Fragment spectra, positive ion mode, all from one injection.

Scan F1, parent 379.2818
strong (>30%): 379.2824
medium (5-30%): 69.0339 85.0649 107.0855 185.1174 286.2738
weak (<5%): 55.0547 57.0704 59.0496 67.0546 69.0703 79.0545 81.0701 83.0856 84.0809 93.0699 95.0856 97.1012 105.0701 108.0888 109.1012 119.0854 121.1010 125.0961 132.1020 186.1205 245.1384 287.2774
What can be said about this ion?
Low-mass fragments fit 132.1020 C6H14NO2+, 125.0961 C8H13O+, 121.1010 C9H13+, 119.0854 C9H11+, 109.1012 C8H13+, 107.0855 C8H11+, 105.0701 C8H9+, 97.1012 C7H13+, 95.0856 C7H11+, 93.0699 C7H9+, 85.0649 C5H9O+, 84.0809 C5H10N+, 83.0856 C6H11+, 81.0701 C6H9+, 79.0545 C6H7+, 69.0703 C5H9+, 69.0339 C4H5O+, 67.0546 C5H7+, 59.0496 C3H7O+, 57.0704 C4H9+, 55.0547 C4H7+. No formula scored well. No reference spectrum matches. Elutes at 5.6 min.

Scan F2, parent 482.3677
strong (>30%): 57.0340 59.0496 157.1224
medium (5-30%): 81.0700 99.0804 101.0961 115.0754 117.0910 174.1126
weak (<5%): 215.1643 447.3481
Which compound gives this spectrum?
C24H52NO8+; most likely C24H48O8 as [M+NH4]+. No structure assigned. (p = 0.88). Elutes at 5.5 min.
Peaks:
- 57.0340: C3H5O+
- 59.0496: C3H7O+
- 81.0700: C6H9+
- 99.0804: C6H11O+
- 101.0961: C6H13O+
- 115.0754: C6H11O2+
- 117.0910: C6H13O2+
- 157.1224: C9H17O2+
- 174.1126: C8H16NO3+
- 215.1643: C12H23O3+
Candidates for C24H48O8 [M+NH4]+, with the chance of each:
- 10% C=CCOCC(C)OCC(C)OCC(C)OCC(C)OCC(C)OCC(C)OCC(C)O (in silico)
- 8% 1,5,9,13,17,21,25,29-octaoxacyclodotriacontane, C1COCCCOCCCOCCCOCCCOCCCOCCCOCCCOC1
- 82% something else

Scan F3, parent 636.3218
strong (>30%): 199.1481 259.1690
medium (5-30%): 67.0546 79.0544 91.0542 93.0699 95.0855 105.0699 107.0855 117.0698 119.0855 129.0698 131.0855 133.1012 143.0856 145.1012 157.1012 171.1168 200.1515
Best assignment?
Tentative formulas, best first: C29H50NO14+ (96% of fragment height). If right, neutral C29H46O14, [M+NH4]+. Under C29H50NO14+: peaks explained: 259.1690 C17H23O2+, 199.1481 C15H19+, 171.1168 C13H15+, 157.1012 C12H13+, 145.1012 C11H13+, 143.0856 C11H11+, 131.0855 C10H11+, 129.0698 C10H9+, 119.0855 C9H11+, 117.0698 C9H9+, 107.0855 C8H11+, 105.0699 C8H9+, 95.0855 C7H11+, 93.0699 C7H9+, 91.0542 C7H7+, 79.0544 C6H7+, 67.0546 C5H7+. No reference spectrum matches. Elutes at 5.5 min.

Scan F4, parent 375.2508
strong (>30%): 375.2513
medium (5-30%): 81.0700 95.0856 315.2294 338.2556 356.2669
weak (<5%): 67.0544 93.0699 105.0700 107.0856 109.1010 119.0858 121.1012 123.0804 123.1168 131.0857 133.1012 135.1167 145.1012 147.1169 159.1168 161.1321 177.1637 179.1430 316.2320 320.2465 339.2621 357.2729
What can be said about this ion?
Best ion formula, uncertain: C21H36NaO4+. This ion alone may not settle the call. (p = 0.83). Elutes at 5.5 min.
Peaks:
- 67.0544: C5H7+
- 81.0700: C6H9+
- 93.0699: C7H9+
- 95.0856: C7H11+
- 105.0700: C8H9+
- 107.0856: C8H11+
- 109.1010: C8H13+
- 119.0858: C9H11+
- 121.1012: C9H13+
- 123.0804: C8H11O+
- 123.1168: C9H15+
- 131.0857: C10H11+
- 135.1167: C10H15+
- 145.1012: C11H13+
- 147.1169: C11H15+
- 159.1168: C12H15+
- 161.1321: C12H17+
- 177.1637: C13H21+
- 179.1430: C12H19O+
- 315.2294: C19H32NaO2+
- 375.2513: C21H36NaO4+ (precursor)

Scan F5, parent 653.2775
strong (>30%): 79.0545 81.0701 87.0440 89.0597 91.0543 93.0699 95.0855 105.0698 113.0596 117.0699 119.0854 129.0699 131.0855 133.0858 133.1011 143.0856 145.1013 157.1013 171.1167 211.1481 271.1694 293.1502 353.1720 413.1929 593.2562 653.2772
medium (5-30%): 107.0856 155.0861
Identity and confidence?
Precursor loses C2H4O2 to 593.2562. Low-mass fragments fit 171.1167 C13H15+, 157.1013 C12H13+, 155.0861 C12H11+, 145.1013 C11H13+, 143.0856 C11H11+, 131.0855 C10H11+, 129.0699 C10H9+, 119.0854 C9H11+, 117.0699 C9H9+, 107.0856 C8H11+, 105.0698 C8H9+, 95.0855 C7H11+, 93.0699 C7H9+, 91.0543 C7H7+, 89.0597 C4H9O2+, 87.0440 C4H7O2+, 81.0701 C6H9+, 79.0545 C6H7+. Commonly read as 91.0543 (benzyl or tropylium), 89.0597 (polyethylene glycol unit), though other structures fit. Tentative formulas, best first: C25H50O17P+ (100% of fragment height); C27H45N2O16+ (100% of fragment height); C30H46NaO14+ (100% of fragment height). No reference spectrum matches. Elutes at 5.6 min.

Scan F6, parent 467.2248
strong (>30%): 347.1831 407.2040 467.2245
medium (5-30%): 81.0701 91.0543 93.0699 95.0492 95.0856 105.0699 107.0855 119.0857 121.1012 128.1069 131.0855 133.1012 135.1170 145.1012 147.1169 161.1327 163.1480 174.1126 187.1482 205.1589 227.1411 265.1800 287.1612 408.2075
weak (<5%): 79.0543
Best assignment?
C22H36NaO9+; most likely C22H36O9 as [M+Na]+. No structure assigned. (p = 0.83). Elutes at 5.5 min.
Peaks:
- 79.0543: C6H7+
- 81.0701: C6H9+
- 91.0543: C7H7+
- 93.0699: C7H9+
- 95.0492: C6H7O+
- 95.0856: C7H11+
- 105.0699: C8H9+
- 107.0855: C8H11+
- 119.0857: C9H11+
- 121.1012: C9H13+
- 131.0855: C10H11+
- 135.1170: C10H15+
- 145.1012: C11H13+
- 147.1169: C11H15+
- 161.1327: C12H17+
- 163.1480: C12H19+
- 187.1482: C14H19+
- 205.1589: C14H21O+
- 227.1411: C14H20NaO+
- 265.1800: C16H25O3+
- 287.1612: C16H24NaO3+
- 347.1831: C18H28NaO5+
- 407.2040: C20H32NaO7+
- 467.2245: C22H36NaO9+ (precursor)

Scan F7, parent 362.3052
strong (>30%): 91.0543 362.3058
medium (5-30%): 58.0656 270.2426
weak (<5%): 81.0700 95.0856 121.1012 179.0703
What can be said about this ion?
Likely C[N+](C)(CCCCCCCCCCCCCC(=O)O)Cc1ccccc1 or a close isomer (C23H40NO2, [M]+). (p = 0.75). Elutes at 5.5 min.
Peaks:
- 58.0656: C3H8N+
- 81.0700: C6H9+
- 91.0543: C7H7+
- 95.0856: C7H11+
- 121.1012: C9H13+
- 270.2426: C16H32NO2+
- 362.3058: C23H40NO2+ (precursor)
Candidates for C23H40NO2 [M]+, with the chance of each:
- 75% C[N+](C)(CCCCCCCCCCCCCC(=O)O)Cc1ccccc1
- 25% something else

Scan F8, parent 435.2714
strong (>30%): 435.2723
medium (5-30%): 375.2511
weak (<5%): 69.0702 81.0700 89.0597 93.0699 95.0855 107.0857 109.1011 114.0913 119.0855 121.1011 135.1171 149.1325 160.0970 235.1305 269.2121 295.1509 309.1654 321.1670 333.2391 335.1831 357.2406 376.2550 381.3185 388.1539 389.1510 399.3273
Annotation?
Best ion formula, uncertain: C23H40NaO6+. (p = 0.53). Elutes at 5.6 min.
Peaks:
- 69.0702: C5H9+
- 81.0700: C6H9+
- 93.0699: C7H9+
- 95.0855: C7H11+
- 107.0857: C8H11+
- 109.1011: C8H13+
- 119.0855: C9H11+
- 121.1011: C9H13+
- 135.1171: C10H15+
- 149.1325: C11H17+
- 235.1305: C12H20NaO3+
- 269.2121: C16H29O3+
- 295.1509: C14H24NaO5+
- 309.1654: C15H26NaO5+
- 321.1670: C16H26NaO5+
- 333.2391: C19H34NaO3+
- 335.1831: C17H28NaO5+
- 375.2511: C21H36NaO4+
- 435.2723: C23H40NaO6+ (precursor)

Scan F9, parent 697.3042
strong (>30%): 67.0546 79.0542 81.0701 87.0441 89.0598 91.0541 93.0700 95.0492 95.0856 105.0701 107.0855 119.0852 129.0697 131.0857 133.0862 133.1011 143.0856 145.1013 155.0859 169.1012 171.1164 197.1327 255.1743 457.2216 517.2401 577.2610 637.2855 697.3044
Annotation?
Precursor loses C2H4O2 to 637.2855, C6H12O6 to 517.2401. Tentative formulas, best first: C34H49O15+ (100% of fragment height); C27H54O18P+ (100% of fragment height). If right, neutral C34H48O15, [M+H]+. Under C34H49O15+: assigned ions: 637.2855 C32H45O13+, 577.2610 C30H41O11+, 517.2401 C28H37O9+, 457.2216 C26H33O7+, 255.1743 C18H23O+, 197.1327 C15H17+, 171.1164 C13H15+, 169.1012 C13H13+, 155.0859 C12H11+, 145.1013 C11H13+, 143.0856 C11H11+, 131.0857 C10H11+, 129.0697 C10H9+, 119.0852 C9H11+, 107.0855 C8H11+, 105.0701 C8H9+, 95.0856 C7H11+, 95.0492 C6H7O+, 93.0700 C7H9+, 91.0541 C7H7+, 89.0598 C4H9O2+, 87.0441 C4H7O2+, 81.0701 C6H9+, 79.0542 C6H7+, 67.0546 C5H7+. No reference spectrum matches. Elutes at 5.5 min.

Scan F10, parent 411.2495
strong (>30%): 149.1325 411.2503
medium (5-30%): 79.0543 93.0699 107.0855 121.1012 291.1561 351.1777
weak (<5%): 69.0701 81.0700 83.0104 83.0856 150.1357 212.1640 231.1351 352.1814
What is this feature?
Best ion formula, uncertain: C24H36NaO4+. (p = 0.51). Elutes at 5.4 min.
Peaks:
- 69.0701: C5H9+
- 79.0543: C6H7+
- 81.0700: C6H9+
- 83.0104: C2H4NaO2+
- 83.0856: C6H11+
- 93.0699: C7H9+
- 107.0855: C8H11+
- 121.1012: C9H13+
- 149.1325: C11H17+
- 231.1351: C13H20NaO2+
- 291.1561: C15H24NaO4+
- 411.2503: C24H36NaO4+ (precursor)

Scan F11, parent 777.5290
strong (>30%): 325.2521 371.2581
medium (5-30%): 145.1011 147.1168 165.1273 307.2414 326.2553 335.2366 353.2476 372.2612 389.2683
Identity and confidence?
Best ion formula, uncertain: C48H73O8+. (p = 0.90). Elutes at 5.4 min.
Peaks:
- 145.1011: C11H13+
- 147.1168: C11H15+
- 165.1273: C11H17O+
- 307.2414: C23H31+
- 325.2521: C23H33O+
- 335.2366: C24H31O+
- 353.2476: C24H33O2+
- 371.2581: C24H35O3+
- 389.2683: C24H37O4+

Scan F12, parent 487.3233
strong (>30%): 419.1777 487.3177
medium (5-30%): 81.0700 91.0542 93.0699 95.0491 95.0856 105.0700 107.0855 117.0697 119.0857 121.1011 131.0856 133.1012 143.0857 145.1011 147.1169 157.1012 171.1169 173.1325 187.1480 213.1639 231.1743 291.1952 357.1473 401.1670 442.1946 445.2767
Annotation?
Precursor loses C3H6 to 445.2767. Low-mass fragments fit 173.1325 C13H17+, 171.1169 C13H15+, 157.1012 C12H13+, 147.1169 C11H15+, 145.1011 C11H13+, 143.0857 C11H11+, 131.0856 C10H11+, 121.1011 C9H13+, 119.0857 C9H11+, 117.0697 C9H9+, 107.0855 C8H11+, 105.0700 C8H9+, 95.0856 C7H11+, 95.0491 C6H7O+, 93.0699 C7H9+, 91.0542 C7H7+, 81.0700 C6H9+. Commonly read as 91.0542 (benzyl or tropylium), though other structures fit. No formula scored well. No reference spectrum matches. Elutes at 5.5 min.

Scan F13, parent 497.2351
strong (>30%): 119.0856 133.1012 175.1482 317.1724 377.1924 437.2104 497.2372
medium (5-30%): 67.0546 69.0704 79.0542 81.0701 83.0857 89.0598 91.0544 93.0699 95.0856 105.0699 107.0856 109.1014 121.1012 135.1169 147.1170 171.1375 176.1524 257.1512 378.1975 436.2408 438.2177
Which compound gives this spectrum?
Precursor loses C6H12O6 to 317.1724. Low-mass fragments fit 147.1170 C11H15+, 135.1169 C10H15+, 121.1012 C9H13+, 119.0856 C9H11+, 109.1014 C8H13+, 107.0856 C8H11+, 105.0699 C8H9+, 95.0856 C7H11+, 93.0699 C7H9+, 91.0544 C7H7+, 89.0598 C4H9O2+, 83.0857 C6H11+, 81.0701 C6H9+, 79.0542 C6H7+, 69.0704 C5H9+, 67.0546 C5H7+. No formula scored well. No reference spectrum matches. Elutes at 5.5 min.

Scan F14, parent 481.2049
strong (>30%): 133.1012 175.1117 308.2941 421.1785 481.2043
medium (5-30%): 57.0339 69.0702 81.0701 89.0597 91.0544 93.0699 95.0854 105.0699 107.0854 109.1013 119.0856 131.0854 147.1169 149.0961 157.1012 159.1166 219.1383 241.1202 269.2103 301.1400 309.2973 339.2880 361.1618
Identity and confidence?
C22H34NaO10+; most likely C22H34O10 as [M+Na]+. No structure assigned. (p = 0.75). Elutes at 5.6 min.
Peaks:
- 57.0339: C3H5O+
- 69.0702: C5H9+
- 81.0701: C6H9+
- 89.0597: C4H9O2+
- 91.0544: C7H7+
- 93.0699: C7H9+
- 95.0854: C7H11+
- 105.0699: C8H9+
- 107.0854: C8H11+
- 109.1013: C8H13+
- 119.0856: C9H11+
- 131.0854: C10H11+
- 147.1169: C11H15+
- 149.0961: C10H13O+
- 157.1012: C12H13+
- 159.1166: C12H15+
- 175.1117: C12H15O+
- 219.1383: C14H19O2+
- 241.1202: C14H18NaO2+
- 269.2103: C16H29O3+
- 301.1400: C16H22NaO4+
- 361.1618: C18H26NaO6+
- 481.2043: C22H34NaO10+ (precursor)

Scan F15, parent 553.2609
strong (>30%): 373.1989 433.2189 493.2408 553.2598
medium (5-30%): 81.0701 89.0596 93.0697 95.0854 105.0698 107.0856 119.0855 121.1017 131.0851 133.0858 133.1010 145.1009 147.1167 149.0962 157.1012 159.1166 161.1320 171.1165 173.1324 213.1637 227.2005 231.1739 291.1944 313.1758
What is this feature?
C26H42NaO11+; most likely C26H42O11 as [M+Na]+. No structure assigned. (p = 0.90). Elutes at 5.6 min.
Peaks:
- 81.0701: C6H9+
- 89.0596: C4H9O2+
- 93.0697: C7H9+
- 95.0854: C7H11+
- 105.0698: C8H9+
- 107.0856: C8H11+
- 119.0855: C9H11+
- 121.1017: C9H13+
- 131.0851: C10H11+
- 145.1009: C11H13+
- 147.1167: C11H15+
- 149.0962: C10H13O+
- 157.1012: C12H13+
- 159.1166: C12H15+
- 161.1320: C12H17+
- 171.1165: C13H15+
- 173.1324: C13H17+
- 213.1637: C16H21+
- 227.2005: C14H27O2+
- 231.1739: C16H23O+
- 313.1758: C18H26NaO3+
- 373.1989: C20H30NaO5+
- 433.2189: C22H34NaO7+
- 493.2408: C24H38NaO9+
- 553.2598: C26H42NaO11+ (precursor)

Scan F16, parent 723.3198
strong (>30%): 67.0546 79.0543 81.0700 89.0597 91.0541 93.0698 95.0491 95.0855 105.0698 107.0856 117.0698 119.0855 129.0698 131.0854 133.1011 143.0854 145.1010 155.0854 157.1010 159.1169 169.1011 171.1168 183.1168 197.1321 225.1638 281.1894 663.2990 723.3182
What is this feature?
C34H52NaO15+; most likely C34H52O15 as [M+Na]+. No structure assigned. This ion alone may not settle the call. (p = 0.89). Elutes at 5.6 min.
Peaks:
- 67.0546: C5H7+
- 79.0543: C6H7+
- 81.0700: C6H9+
- 89.0597: C4H9O2+
- 91.0541: C7H7+
- 93.0698: C7H9+
- 95.0491: C6H7O+
- 95.0855: C7H11+
- 105.0698: C8H9+
- 107.0856: C8H11+
- 117.0698: C9H9+
- 119.0855: C9H11+
- 129.0698: C10H9+
- 131.0854: C10H11+
- 143.0854: C11H11+
- 145.1010: C11H13+
- 155.0854: C12H11+
- 157.1010: C12H13+
- 159.1169: C12H15+
- 169.1011: C13H13+
- 171.1168: C13H15+
- 183.1168: C14H15+
- 197.1321: C15H17+
- 225.1638: C17H21+
- 281.1894: C20H25O+
- 663.2990: C32H48NaO13+
- 723.3182: C34H52NaO15+ (precursor)

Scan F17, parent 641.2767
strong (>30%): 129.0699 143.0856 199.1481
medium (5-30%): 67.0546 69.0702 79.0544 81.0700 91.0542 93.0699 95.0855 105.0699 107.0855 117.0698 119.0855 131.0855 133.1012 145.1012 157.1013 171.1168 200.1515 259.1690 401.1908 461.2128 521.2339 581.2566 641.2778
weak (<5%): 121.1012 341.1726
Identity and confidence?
Precursor loses C2H4O2 to 581.2566. Low-mass fragments fit 171.1168 C13H15+, 157.1013 C12H13+, 145.1012 C11H13+, 143.0856 C11H11+, 131.0855 C10H11+, 129.0699 C10H9+, 119.0855 C9H11+, 117.0698 C9H9+, 107.0855 C8H11+, 105.0699 C8H9+, 95.0855 C7H11+, 93.0699 C7H9+, 91.0542 C7H7+, 81.0700 C6H9+, 79.0544 C6H7+, 69.0702 C5H9+, 67.0546 C5H7+. Commonly read as 91.0542 (benzyl or tropylium), though other structures fit. Tentative formulas, best first: C31H45O14+ (96% of fragment height); C26H45N2O16+ (100% of fragment height); C29H46NaO14+ (100% of fragment height). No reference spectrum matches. Elutes at 5.5 min.

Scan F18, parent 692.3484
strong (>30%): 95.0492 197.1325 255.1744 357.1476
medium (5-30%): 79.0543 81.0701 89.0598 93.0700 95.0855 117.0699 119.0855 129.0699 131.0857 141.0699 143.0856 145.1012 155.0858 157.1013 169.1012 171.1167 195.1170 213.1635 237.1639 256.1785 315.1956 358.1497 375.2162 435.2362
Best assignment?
Tentative formulas, best first: C32H54NO15+ (100% of fragment height). If right, neutral C32H50O15, [M+NH4]+. Under C32H54NO15+: fragments: 435.2362 C24H35O7+, 375.2162 C22H31O5+, 357.1476 C24H21O3+, 315.1956 C20H27O3+, 255.1744 C18H23O+, 237.1639 C18H21+, 213.1635 C16H21+, 197.1325 C15H17+, 195.1170 C15H15+, 171.1167 C13H15+, 169.1012 C13H13+, 157.1013 C12H13+, 155.0858 C12H11+, 145.1012 C11H13+, 143.0856 C11H11+, 141.0699 C11H9+, 131.0857 C10H11+, 129.0699 C10H9+, 119.0855 C9H11+, 117.0699 C9H9+, 95.0855 C7H11+, 95.0492 C6H7O+, 93.0700 C7H9+, 89.0598 C4H9O2+, 81.0701 C6H9+, 79.0543 C6H7+. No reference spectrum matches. Elutes at 5.5 min.

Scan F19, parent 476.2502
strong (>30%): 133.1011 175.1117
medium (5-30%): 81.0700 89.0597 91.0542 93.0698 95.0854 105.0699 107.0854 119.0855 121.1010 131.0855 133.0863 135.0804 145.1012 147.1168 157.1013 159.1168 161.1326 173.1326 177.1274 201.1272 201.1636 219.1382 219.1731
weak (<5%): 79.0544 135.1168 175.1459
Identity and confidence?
Best ion formula, uncertain: C22H38NO10+. This ion alone may not settle the call. (p = 0.73). Elutes at 5.6 min.
Peaks:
- 79.0544: C6H7+
- 81.0700: C6H9+
- 89.0597: C4H9O2+
- 91.0542: C7H7+
- 93.0698: C7H9+
- 95.0854: C7H11+
- 105.0699: C8H9+
- 107.0854: C8H11+
- 119.0855: C9H11+
- 121.1010: C9H13+
- 131.0855: C10H11+
- 135.0804: C9H11O+
- 135.1168: C10H15+
- 145.1012: C11H13+
- 147.1168: C11H15+
- 157.1013: C12H13+
- 159.1168: C12H15+
- 161.1326: C12H17+
- 173.1326: C13H17+
- 175.1117: C12H15O+
- 177.1274: C12H17O+
- 201.1272: C14H17O+
- 201.1636: C15H21+
- 219.1382: C14H19O2+
- 219.1731: C15H23O+

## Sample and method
Source: Homo sapiens
Mass spectrometer: Q Exactive
Study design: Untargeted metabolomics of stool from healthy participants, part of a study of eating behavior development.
Extract: ethanol-water (9:1)
Clinical group: healthy
Method: C18 RP-UHPLC, Q Exactive, positive mode
Material: stool
Title: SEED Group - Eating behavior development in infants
